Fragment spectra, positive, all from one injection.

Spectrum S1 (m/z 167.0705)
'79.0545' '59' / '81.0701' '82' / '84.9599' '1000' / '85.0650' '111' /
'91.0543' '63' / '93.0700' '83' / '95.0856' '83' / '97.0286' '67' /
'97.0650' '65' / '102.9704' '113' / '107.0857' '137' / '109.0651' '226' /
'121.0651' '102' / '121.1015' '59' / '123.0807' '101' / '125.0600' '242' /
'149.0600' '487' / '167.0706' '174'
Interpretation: Likely formula C9H10O3 ([M+H]+, ion C9H11O3+). (p = 0.85). It comes off at 1.2 min.
Peaks: 79.0545: C6H7+ (C3H4O3 lost); 81.0701: C6H9+ (C3H2O3 lost); 85.0650: C5H9O+ (C4H2O2 lost); 91.0543: C7H7+ (C2H4O3 lost); 93.0700: C7H9+ (C2H2O3 lost); 95.0856: C7H11+ (C2O3 lost); 97.0286: C5H5O2+ (C4H6O lost); 97.0650: C6H9O+ (C3H2O2 lost); 109.0651: C7H9O+ (C2H2O2 lost); 121.0651: C8H9O+ (CH2O2 lost); 123.0807: C8H11O+ (CO2 lost); 125.0600: C7H9O2+ (C2H2O lost); 149.0600: C9H9O2+ (H2O lost); 167.0706: C9H11O3+ precursor
Possible structures for C9H10O3 [M+H]+ (probability): 0.06 3-phenyllactic acid, O=C(O)C(O)Cc1ccccc1; 0.04 3-[5-(hydroxymethyl)furan-2-yl]-2-methylprop-2-enal, CC(C=O)=Cc1ccc(CO)o1; 0.90 something else

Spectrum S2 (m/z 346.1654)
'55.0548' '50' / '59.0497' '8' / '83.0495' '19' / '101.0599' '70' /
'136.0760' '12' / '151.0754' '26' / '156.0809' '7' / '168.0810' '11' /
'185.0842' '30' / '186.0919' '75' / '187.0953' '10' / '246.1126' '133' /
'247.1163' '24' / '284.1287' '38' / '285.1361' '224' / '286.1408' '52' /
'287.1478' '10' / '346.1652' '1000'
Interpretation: Best ion formula, uncertain: C19H24NO5+. A better scan would help confirm this. (p = 0.70). It comes off at 1.2 min.
Peaks: 55.0548: C4H7+; 83.0495: C5H7O+; 101.0599: C5H9O2+; 136.0760: C8H10NO+; 151.0754: C9H11O2+ (C10H13NO3 lost); 168.0810: C12H10N+ (C7H14O5 lost); 185.0842: C12H11NO+•; 186.0919: C12H12NO+ (C7H12O4 lost); 246.1126: C14H16NO3+ (C5H8O2 lost); 284.1287: C17H18NO3+ (C2H6O2 lost); 285.1361: C17H19NO3+•; 346.1652: C19H24NO5+ precursor

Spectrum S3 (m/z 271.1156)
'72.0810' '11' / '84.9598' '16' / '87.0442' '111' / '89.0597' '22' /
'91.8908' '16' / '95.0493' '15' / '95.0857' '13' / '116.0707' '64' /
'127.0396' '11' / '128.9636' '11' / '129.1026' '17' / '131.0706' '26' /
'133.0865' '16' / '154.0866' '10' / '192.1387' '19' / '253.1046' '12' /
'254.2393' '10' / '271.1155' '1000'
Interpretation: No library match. Ranked ion formulas (unconfirmed): C9H15N6O4+, score 0.62. The first would be C9H14N6O4 as [M+H]+. Under C9H15N6O4+: assigned ions: 253.1046 C9H13N6O3+, 129.1026 C6H13N2O+, 116.0707 C5H10NO2+, 89.0597 C4H9O2+, 87.0442 C4H7O2+, 72.0810 C4H10N+. Losses from the precursor: H2O to 253.1046. It comes off at 1.1 min.

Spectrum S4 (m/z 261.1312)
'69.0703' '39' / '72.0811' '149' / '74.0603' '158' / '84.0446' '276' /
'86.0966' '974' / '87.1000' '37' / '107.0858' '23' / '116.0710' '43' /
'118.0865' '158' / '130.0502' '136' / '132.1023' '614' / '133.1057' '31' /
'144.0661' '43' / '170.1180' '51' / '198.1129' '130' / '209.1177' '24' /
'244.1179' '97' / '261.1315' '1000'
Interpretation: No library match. Formula: undetermined. Small ions: 170.1180 C9H16NO2+, 132.1023 C6H14NO2+, 118.0865 C5H12NO2+, 86.0966 C5H12N+, 84.0446 C4H6NO+, 74.0603 C3H8NO+, 72.0811 C4H10N+. It comes off at 1.0 min.

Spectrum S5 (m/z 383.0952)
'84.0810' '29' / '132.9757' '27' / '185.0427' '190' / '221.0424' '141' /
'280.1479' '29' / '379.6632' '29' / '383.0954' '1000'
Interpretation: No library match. Formula: undetermined. Losses from the precursor: C6H10O5 to 221.0424. Small ions: 84.0810 C5H10N+. It comes off at 1.0 min.

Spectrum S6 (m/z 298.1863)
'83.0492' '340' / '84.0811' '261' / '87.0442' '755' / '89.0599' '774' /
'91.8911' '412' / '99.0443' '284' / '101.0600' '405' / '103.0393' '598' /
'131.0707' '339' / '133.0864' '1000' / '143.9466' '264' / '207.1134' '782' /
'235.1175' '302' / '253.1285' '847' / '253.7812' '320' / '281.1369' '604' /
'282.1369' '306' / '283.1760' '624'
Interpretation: Best ion formula, uncertain: C12H28NO7+. (p = 0.77). It comes off at 1.2 min.
Peaks: 83.0492: C5H7O+; 84.0811: C5H10N+; 87.0442: C4H7O2+; 89.0599: C4H9O2+; 99.0443: C5H7O2+ (C7H21NO5 lost); 101.0600: C5H9O2+ (C7H19NO5 lost); 103.0393: C4H7O3+ (C8H21NO4 lost); 131.0707: C6H11O3+ (C6H17NO4 lost); 133.0864: C6H13O3+ (C6H15NO4 lost); 235.1175: C10H19O6+ (C2H9NO lost); 253.1285: C10H21O7+ (C2H7N lost)
Possible structures for C12H24O7 [M+NH4]+ (probability): 0.05 CCOC(=O)COCCOCCOCCOCCO; 0.05 COC(=O)CCOCCOCCOCCOCCO; 0.90 something else

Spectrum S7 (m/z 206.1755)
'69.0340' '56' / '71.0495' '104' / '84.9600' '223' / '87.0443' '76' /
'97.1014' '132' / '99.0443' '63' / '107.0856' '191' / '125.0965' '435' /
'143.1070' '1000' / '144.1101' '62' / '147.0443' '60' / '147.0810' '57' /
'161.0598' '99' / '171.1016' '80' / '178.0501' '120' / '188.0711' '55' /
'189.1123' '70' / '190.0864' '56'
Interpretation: Likely formula C10H20O3 ([M+NH4]+, ion C10H24NO3+). (p = 0.86). It comes off at 1.0 min.
Peaks: 69.0340: C4H5O+ (C6H19NO2 lost); 71.0495: C4H7O+ (C6H17NO2 lost); 87.0443: C4H7O2+ (C6H17NO lost); 97.1014: C7H13+ (C3H11NO3 lost); 99.0443: C5H7O2+ (C5H17NO lost); 107.0856: C8H11+ (C2H13NO3 lost); 125.0965: C8H13O+ (C2H11NO2 lost); 143.1070: C8H15O2+ (C2H9NO lost)

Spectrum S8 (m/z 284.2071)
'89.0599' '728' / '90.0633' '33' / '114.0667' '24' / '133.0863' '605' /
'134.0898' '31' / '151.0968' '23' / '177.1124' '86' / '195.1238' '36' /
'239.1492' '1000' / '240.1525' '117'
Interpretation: [M+NH4]+ of C12H26O6; best candidate, uncertain: 3,6,9,12,15-Pentaoxaheptadecan-1-ol, CCOCCOCCOCCOCCOCCO. Class: Organooxygen compounds. (p = 0.55). It comes off at 1.0 min.
Peaks: 89.0599: C4H9O2+ (C8H21NO4 lost); 133.0863: C6H13O3+ (C6H17NO3 lost); 239.1492: C10H23O6+ (C2H7N lost)
Possible structures for C12H26O6 [M+NH4]+ (probability): 0.55 3,6,9,12,15-Pentaoxaheptadecan-1-ol, CCOCCOCCOCCOCCOCCO; 0.45 something else

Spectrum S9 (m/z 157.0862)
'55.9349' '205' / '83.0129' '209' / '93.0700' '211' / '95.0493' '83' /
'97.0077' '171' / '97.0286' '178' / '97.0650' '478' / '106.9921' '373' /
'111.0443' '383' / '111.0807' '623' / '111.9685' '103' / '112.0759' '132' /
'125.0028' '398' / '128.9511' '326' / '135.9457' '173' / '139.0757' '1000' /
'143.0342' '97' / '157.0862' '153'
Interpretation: Likely formula C8H12O3 ([M+H]+, ion C8H13O3+). (p = 0.84). It comes off at 1.0 min.
Peaks: 83.0129: C4H3O2+ (C4H10O lost); 93.0700: C7H9+ (CH2O2 + H2O lost); 95.0493: C6H7O+ (C2H6O2 lost); 97.0286: C5H5O2+ (C3H8O lost); 97.0650: C6H9O+ (C2H4O2 lost); 111.0443: C6H7O2+ (C2H6O lost); 111.0807: C7H11O+ (CH2O2 lost); 139.0757: C8H11O2+ (H2O lost); 157.0862: C8H13O3+ precursor

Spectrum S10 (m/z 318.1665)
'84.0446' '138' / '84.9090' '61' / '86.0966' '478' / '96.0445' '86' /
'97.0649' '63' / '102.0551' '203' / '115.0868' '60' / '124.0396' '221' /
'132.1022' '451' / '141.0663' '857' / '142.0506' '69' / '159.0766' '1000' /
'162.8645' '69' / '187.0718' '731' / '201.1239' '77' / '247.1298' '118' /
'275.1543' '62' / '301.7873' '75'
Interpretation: Tentatively Gly-Glu-Leu, CC(C)CC(NC(=O)C(CCC(=O)O)NC(=O)CN)C(=O)O or a related isomer (C13H23N3O6, [M+H]+). (p = 0.51). It comes off at 1.0 min.
Peaks: 84.0446: C4H6NO+; 86.0966: C5H12N+; 96.0445: C5H6NO+; 97.0649: C6H9O+; 102.0551: C4H8NO2+; 115.0868: C5H11N2O+; 124.0396: C6H6NO2+ (C7H18N2O4 lost); 132.1022: C6H14NO2+ (C7H10N2O4 lost); 141.0663: C6H9N2O2+ (C7H15NO4 lost); 142.0506: C6H8NO3+ (C7H16N2O3 lost); 159.0766: C6H11N2O3+ (C7H13NO3 lost); 187.0718: C7H11N2O4+ (C6H13NO2 lost); 201.1239: C9H17N2O3+ (C4H7NO3 lost); 247.1298: C10H19N2O5+ (C3H5NO lost)
Possible structures for C13H23N3O6 [M+H]+ (probability): 0.33 Gly-Glu-Leu, CC(C)CC(NC(=O)C(CCC(=O)O)NC(=O)CN)C(=O)O; 0.09 Gly-Glu-Ile, CCC(C)C(NC(=O)C(CCC(=O)O)NC(=O)CN)C(=O)O; 0.58 something else

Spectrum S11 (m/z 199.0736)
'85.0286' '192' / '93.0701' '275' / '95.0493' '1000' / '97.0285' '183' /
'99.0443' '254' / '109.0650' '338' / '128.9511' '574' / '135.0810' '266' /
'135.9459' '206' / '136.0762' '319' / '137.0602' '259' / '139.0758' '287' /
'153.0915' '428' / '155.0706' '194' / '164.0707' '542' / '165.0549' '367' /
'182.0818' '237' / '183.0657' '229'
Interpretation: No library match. Formula: undetermined. Small ions: 155.0706 C8H11O3+, 136.0762 C8H10NO+, 135.0810 C9H11O+, 109.0650 C7H9O+, 99.0443 C5H7O2+, 97.0285 C5H5O2+, 95.0493 C6H7O+, 93.0701 C7H9+, 85.0286 C4H5O2+. It comes off at 1.0 min.

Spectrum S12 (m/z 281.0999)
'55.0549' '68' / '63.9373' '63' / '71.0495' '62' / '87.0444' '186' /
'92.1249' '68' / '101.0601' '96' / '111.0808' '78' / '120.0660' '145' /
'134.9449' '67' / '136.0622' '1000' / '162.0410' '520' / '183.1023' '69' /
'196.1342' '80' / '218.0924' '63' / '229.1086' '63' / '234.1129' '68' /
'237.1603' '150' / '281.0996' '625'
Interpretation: [M+H]+ of C10H12N6O4; best candidate, uncertain: 3-hydroxy-2-(7H-purin-6-ylcarbamoylamino)butanoic acid, CC(O)C(NC(=O)Nc1ncnc2nc[nH]c12)C(=O)O. (p = 0.60). It comes off at 1.1 min.
Peaks: 55.0549: C4H7+; 71.0495: C4H7O+; 87.0444: C4H7O2+ (C6H6N6O2 lost); 101.0601: C5H9O2+ (C5H4N6O2 lost); 120.0660: C4H10NO3+ (C6H3N5O lost); 136.0622: C5H6N5+ (C5H7NO4 lost); 162.0410: C6H4N5O+ (C4H9NO3 lost); 281.0996: C10H13N6O4+ precursor
Possible structures for C10H12N6O4 [M+H]+ (probability): 0.60 3-hydroxy-2-(7H-purin-6-ylcarbamoylamino)butanoic acid, CC(O)C(NC(=O)Nc1ncnc2nc[nH]c12)C(=O)O; 0.40 something else

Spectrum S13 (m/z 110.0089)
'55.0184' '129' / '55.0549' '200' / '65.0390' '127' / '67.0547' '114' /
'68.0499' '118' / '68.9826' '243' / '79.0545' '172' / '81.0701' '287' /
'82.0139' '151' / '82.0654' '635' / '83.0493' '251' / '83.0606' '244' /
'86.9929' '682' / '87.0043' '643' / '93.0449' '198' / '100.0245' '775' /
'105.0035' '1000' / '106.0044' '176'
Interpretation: Reads as magnesium adduct ion (MgC3H4NO2+). (p = 0.96). It comes off at 1.1 min.

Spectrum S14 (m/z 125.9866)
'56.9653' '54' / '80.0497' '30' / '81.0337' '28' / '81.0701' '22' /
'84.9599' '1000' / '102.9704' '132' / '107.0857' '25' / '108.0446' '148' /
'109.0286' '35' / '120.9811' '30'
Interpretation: Reads as calcium adduct ion (CaC3H4NO2+). (p = 0.65). It comes off at 1.1 min.

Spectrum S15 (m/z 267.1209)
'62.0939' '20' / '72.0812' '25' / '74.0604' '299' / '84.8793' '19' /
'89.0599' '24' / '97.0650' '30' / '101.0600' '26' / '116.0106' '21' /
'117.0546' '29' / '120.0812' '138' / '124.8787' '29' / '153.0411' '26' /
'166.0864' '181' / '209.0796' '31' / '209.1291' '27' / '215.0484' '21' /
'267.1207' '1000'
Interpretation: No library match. Formula: undetermined. Small ions: 120.0812 C8H10N+, 117.0546 C5H9O3+, 101.0600 C5H9O2+, 97.0650 C6H9O+, 89.0599 C4H9O2+, 74.0604 C3H8NO+, 72.0812 C4H10N+. It comes off at 1.1 min.

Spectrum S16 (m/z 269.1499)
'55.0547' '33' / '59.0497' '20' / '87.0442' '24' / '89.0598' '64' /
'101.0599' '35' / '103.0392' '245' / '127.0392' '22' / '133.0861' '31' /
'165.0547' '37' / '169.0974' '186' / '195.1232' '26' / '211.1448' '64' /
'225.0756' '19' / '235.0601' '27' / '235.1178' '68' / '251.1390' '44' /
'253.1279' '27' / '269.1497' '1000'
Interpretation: Best ion formula, uncertain: C13H21N2O4+. (p = 0.65). It comes off at 1.0 min.
Peaks: 55.0547: C4H7+; 59.0497: C3H7O+; 87.0442: C4H7O2+ (C9H14N2O2 lost); 89.0598: C4H9O2+ (C9H12N2O2 lost); 101.0599: C5H9O2+ (C8H12N2O2 lost); 103.0392: C4H7O3+ (C9H14N2O lost); 127.0392: C6H7O3+ (C7H14N2O lost); 133.0861: C6H13O3+ (C7H8N2O lost); 165.0547: C9H9O3+ (C4H12N2O lost); 169.0974: C8H13N2O2+ (C5H8O2 lost); 211.1448: C11H19N2O2+ (C2H2O2 lost); 251.1390: C13H19N2O3+ (H2O lost); 269.1497: C13H21N2O4+ precursor

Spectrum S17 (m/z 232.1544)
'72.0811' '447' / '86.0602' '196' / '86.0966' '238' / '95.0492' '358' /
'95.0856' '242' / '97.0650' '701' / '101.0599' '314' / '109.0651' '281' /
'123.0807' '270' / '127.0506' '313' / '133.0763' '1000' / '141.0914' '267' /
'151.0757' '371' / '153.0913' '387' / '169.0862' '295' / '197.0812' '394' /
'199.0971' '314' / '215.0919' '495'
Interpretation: The ion is C11H22NO4+. (p = 1.00). It comes off at 1.1 min.
Peaks: 95.0492: C6H7O+ (C5H15NO3 lost); 95.0856: C7H11+ (C4H11NO4 lost); 97.0650: C6H9O+ (C5H13NO3 lost); 101.0599: C5H9O2+ (C6H13NO2 lost); 109.0651: C7H9O+ (C4H13NO3 lost); 123.0807: C8H11O+ (C3H11NO3 lost); 141.0914: C8H13O2+ (C3H9NO2 lost); 151.0757: C9H11O2+ (C2H11NO2 lost); 153.0913: C9H13O2+ (C2H9NO2 lost); 169.0862: C9H13O3+ (C2H9NO lost)

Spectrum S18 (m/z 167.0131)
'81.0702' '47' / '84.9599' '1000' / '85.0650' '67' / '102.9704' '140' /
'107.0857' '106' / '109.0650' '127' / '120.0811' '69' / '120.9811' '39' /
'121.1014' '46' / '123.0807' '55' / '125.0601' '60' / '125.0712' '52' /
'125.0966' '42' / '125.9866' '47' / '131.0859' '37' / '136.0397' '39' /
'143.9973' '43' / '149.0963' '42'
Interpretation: Reads as calcium adduct ion (CaC5H7N2O2+). (p = 0.54). It comes off at 1.1 min.

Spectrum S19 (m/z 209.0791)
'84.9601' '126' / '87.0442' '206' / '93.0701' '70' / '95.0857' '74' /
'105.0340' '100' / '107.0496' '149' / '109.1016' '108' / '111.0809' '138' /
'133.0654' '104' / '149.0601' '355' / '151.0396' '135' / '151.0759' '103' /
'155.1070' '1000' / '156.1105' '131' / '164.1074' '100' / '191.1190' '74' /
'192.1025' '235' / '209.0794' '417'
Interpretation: The ion is C9H14NaO4+. This ion alone may not settle the call. It comes off at 1.0 min.

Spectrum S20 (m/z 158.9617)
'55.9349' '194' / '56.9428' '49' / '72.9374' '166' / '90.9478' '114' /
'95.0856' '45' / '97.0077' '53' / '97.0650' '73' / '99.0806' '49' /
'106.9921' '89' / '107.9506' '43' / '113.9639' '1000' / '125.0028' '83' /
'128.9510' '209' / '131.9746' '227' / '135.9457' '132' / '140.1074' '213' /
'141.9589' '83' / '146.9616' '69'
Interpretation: Reads as inorganic or metal-containing ion. (p = 0.80). It comes off at 1.1 min.

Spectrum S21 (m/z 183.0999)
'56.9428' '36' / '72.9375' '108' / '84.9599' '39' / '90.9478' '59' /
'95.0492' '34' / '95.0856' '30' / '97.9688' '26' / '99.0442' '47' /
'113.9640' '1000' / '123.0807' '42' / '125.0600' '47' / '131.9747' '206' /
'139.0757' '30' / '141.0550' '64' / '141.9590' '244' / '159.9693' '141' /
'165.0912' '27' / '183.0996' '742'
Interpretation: Reads as inorganic or metal-containing ion. A better scan would help confirm this. (p = 0.78). It comes off at 0.9 min.

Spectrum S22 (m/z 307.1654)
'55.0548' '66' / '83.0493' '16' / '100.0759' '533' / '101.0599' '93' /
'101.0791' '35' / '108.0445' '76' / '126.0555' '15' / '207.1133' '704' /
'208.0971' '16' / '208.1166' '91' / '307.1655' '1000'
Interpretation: Likely formula C16H22N2O4 ([M+H]+, ion C16H23N2O4+). A better scan would help confirm this. (p = 0.74). It comes off at 1.0 min.
Peaks: 55.0548: C4H7+; 100.0759: C5H10NO+; 101.0599: C5H9O2+; 108.0445: C6H6NO+ (C10H17NO3 lost); 207.1133: C11H15N2O2+ (C5H8O2 lost); 307.1655: C16H23N2O4+ precursor

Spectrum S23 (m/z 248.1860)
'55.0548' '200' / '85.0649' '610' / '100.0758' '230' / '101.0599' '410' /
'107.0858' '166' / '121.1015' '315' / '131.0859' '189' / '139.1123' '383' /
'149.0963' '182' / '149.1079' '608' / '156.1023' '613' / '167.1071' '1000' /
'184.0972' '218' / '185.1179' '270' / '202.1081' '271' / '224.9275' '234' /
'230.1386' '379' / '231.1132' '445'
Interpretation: Best ion formula, uncertain: C12H26NO4+. A better scan would help confirm this. (p = 0.75). It comes off at 1.1 min.
Peaks: 55.0548: C4H7+ (C8H19NO4 lost); 85.0649: C5H9O+ (C7H17NO3 lost); 100.0758: C5H10NO+ (C7H16O3 lost); 101.0599: C5H9O2+ (C7H17NO2 lost); 107.0858: C8H11+ (C4H15NO4 lost); 121.1015: C9H13+ (C3H13NO4 lost); 131.0859: C10H11+ (C2H15NO4 lost); 139.1123: C9H15O+ (C3H11NO3 lost); 149.0963: C10H13O+ (C2H13NO3 lost); 167.1071: C10H15O2+ (C2H11NO2 lost); 185.1179: C10H17O3+ (C2H9NO lost)

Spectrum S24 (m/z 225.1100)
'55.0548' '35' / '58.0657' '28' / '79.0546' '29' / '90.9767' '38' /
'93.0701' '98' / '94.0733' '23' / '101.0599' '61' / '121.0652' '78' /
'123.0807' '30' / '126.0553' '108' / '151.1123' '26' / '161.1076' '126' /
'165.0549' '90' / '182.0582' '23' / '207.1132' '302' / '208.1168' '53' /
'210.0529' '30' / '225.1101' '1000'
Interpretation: Best ion formula, uncertain: C10H18NaO4+. It comes off at 1.1 min.

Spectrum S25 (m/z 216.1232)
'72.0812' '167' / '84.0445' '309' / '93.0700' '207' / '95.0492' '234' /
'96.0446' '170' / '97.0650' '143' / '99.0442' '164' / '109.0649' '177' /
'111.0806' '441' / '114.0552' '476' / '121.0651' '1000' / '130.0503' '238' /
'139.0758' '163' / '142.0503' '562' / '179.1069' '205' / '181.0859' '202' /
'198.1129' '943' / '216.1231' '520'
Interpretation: Likely formula C10H17NO4 ([M+H]+, ion C10H18NO4+). (p = 0.84). It comes off at 1.0 min.
Peaks: 72.0812: C4H10N+ (C6H8O4 lost); 84.0445: C4H6NO+ (C6H12O3 lost); 93.0700: C7H9+ (C3H9NO4 lost); 95.0492: C6H7O+ (C4H11NO3 lost); 96.0446: C5H6NO+ (C5H12O3 lost); 97.0650: C6H9O+ (C4H9NO3 lost); 99.0442: C5H7O2+ (C5H11NO2 lost); 109.0649: C7H9O+ (C3H9NO3 lost); 111.0806: C7H11O+ (C3H7NO3 lost); 114.0552: C5H8NO2+ (C5H10O2 lost); 121.0651: C8H9O+ (C2H9NO3 lost); 130.0503: C5H8NO3+ (C5H10O lost); 139.0758: C8H11O2+ (C2H7NO2 lost); 142.0503: C6H8NO3+ (C4H10O lost); 181.0859: C10H13O3+ (H2O + NH3 lost); 198.1129: C10H16NO3+ (H2O lost); 216.1231: C10H18NO4+ precursor

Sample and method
Organism or sample type: Homo sapiens
Mass spectrometer: Q Exactive
Study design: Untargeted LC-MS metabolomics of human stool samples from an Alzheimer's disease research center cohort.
Sample metadata: material: stool
Project: U19 Stanford ADRC Samples
Tags: metabolomics, stool samples
